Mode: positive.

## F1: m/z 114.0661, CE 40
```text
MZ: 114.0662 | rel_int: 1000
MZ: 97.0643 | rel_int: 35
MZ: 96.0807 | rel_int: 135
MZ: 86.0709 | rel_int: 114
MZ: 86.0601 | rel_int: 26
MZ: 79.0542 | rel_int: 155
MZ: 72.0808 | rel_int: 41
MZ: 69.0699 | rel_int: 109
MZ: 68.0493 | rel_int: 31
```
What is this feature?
Likely formula C4H7N3O ([M+H]+, ion C4H8N3O+). The spectrum may be mixed. Observed at 9.1 min.

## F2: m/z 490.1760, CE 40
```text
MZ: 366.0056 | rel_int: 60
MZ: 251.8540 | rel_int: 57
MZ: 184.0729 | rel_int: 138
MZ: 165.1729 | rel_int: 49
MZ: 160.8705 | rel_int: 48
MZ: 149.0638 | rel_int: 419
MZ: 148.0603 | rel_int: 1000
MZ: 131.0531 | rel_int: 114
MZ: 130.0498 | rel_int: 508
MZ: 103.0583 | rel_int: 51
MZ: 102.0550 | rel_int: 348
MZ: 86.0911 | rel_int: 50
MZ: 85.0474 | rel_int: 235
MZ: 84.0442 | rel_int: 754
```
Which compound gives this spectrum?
Likely magnesium adduct ion: MgC17H30N4O11+. Confidence 0.56. Observed at 9.1 min.

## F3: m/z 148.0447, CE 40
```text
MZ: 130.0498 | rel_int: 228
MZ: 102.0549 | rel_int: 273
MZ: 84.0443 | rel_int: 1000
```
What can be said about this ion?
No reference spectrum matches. Formula: undetermined. The spectrum may be mixed. Observed at 9.1 min.

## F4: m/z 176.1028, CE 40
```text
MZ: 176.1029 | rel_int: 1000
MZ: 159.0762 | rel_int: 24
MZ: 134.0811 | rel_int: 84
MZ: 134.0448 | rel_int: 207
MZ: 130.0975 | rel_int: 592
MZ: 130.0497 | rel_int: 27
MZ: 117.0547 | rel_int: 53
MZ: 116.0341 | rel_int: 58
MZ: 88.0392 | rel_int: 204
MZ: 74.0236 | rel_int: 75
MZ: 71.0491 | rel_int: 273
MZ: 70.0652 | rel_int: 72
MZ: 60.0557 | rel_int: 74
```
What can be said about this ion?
Tentatively 5-Guanidino-2-hydroxypentanoic acid, N=C(N)NCCCC(O)C(=O)O (C6H13N3O3, [M+H]+). Confidence 0.52. Observed at 9.1 min.
Chance of each structure for C6H13N3O3 [M+H]+: 5-Guanidino-2-hydroxypentanoic acid, N=C(N)NCCCC(O)C(=O)O (52%) | other (48%)
Annotated peaks: 70.0652 C4H8N+ | 71.0491 C4H7O+ | 74.0236 C2H4NO2+ | 88.0392 C3H6NO2+ | 116.0341 C4H6NO3+ | 117.0547 C5H9O3+ | 130.0497 C5H8NO3+ | 130.0975 C5H12N3O+ | 134.0811 C5H12NO3+ | 159.0762 C6H11N2O3+ | 176.1029 C6H14N3O3+ precursor

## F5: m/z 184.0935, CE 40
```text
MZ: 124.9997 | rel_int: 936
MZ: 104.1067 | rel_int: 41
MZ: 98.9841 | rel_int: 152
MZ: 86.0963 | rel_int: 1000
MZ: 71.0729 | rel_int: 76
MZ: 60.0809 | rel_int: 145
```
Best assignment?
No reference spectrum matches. Formula: undetermined. Fragments with one fitting formula: 86.0963 C5H12N+, 60.0809 C3H10N+. The spectrum may be mixed. Observed at 9.2 min.

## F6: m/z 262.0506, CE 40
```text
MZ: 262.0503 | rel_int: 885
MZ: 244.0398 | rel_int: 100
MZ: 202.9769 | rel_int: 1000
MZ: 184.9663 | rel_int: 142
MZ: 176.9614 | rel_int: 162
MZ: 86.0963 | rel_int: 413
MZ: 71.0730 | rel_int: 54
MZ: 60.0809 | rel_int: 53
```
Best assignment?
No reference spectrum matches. Formula candidates: C10H14Cl2N3O+ (score 0.41, explains 100%); C11H13NNaO3S+ (score 0.17, explains 97%); C6H17NO6PS+ (score 0.14, explains 100%). Losses from the precursor: H2O to 244.0398, C3H9N to 202.9769. Fragments with one fitting formula: 60.0809 C3H10N+. Observed at 9.2 min.

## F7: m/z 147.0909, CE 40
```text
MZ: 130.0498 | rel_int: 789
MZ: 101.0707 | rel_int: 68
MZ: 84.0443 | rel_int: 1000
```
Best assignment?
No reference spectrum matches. Formula: undetermined. The spectrum may be mixed. Observed at 9.2 min.

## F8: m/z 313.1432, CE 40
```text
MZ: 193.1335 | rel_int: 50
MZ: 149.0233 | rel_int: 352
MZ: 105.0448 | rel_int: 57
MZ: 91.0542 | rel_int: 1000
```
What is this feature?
Likely Benzyl butyl phthalate, CCCCOC(=O)c1ccccc1C(=O)OCc1ccccc1 or a close isomer (C19H20O4, [M+H]+). Class: Benzene and substituted derivatives. Confidence 0.86. Observed at 9.2 min.
Chance of each structure for C19H20O4 [M+H]+: Benzyl butyl phthalate, CCCCOC(=O)c1ccccc1C(=O)OCc1ccccc1 (86%) | other (14%)
Annotated peaks: 91.0542 C7H7+ | 149.0233 C8H5O3+

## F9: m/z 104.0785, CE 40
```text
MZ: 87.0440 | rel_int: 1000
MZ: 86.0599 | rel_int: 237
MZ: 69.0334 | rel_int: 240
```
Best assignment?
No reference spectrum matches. Formula: undetermined. The spectrum may be mixed. Observed at 9.2 min.

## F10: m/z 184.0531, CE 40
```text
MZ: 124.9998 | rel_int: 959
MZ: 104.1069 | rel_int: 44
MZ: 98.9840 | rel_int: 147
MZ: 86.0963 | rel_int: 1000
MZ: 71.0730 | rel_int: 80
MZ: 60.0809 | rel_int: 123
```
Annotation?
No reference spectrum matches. Formula: undetermined. The spectrum may be mixed. Observed at 9.2 min.

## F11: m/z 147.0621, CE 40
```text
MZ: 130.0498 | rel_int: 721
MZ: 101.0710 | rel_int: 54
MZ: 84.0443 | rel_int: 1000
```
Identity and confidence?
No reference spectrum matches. Formula: undetermined. Fragments with one fitting formula: 101.0710 C4H9N2O+. The spectrum may be mixed. Observed at 9.2 min.

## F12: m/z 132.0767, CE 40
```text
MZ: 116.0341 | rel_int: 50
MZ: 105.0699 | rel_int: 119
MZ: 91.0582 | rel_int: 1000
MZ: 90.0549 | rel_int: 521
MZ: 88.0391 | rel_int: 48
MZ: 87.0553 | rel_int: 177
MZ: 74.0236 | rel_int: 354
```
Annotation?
Likely formula C4H9N3O2 ([M+H]+, ion C4H10N3O2+). Much of the strong signal is not assigned to this ion. Observed at 9.2 min.

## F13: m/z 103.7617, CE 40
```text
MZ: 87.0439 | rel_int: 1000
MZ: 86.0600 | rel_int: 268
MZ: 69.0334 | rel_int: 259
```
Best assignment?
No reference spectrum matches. Formula: undetermined. The spectrum may be mixed. Observed at 9.2 min.

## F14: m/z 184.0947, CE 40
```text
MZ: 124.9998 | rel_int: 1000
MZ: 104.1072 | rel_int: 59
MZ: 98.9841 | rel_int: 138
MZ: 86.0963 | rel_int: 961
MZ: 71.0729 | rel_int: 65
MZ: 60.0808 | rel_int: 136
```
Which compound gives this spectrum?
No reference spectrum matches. Formula: undetermined. Fragments with one fitting formula: 104.1072 C5H14NO+, 86.0963 C5H12N+, 60.0808 C3H10N+. The spectrum may be mixed. Observed at 9.2 min.

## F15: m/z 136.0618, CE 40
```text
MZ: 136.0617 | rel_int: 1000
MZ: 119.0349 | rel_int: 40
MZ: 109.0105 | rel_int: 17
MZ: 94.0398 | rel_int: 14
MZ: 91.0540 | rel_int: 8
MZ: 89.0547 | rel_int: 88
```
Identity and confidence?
Ion formula C5H6N5+; adduct and structure open. May be an in-source fragment. Observed at 9.2 min.

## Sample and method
Acquired on: Thermo Q Exactive HF-X Orbitrap
Sample: run type: pooled QC; method: data-dependent MS/MS, positive mode; chromatography: HILIC; SeQuant ZIC- pHILIC (150 x 2.1mm,5um); material: Brain
Project: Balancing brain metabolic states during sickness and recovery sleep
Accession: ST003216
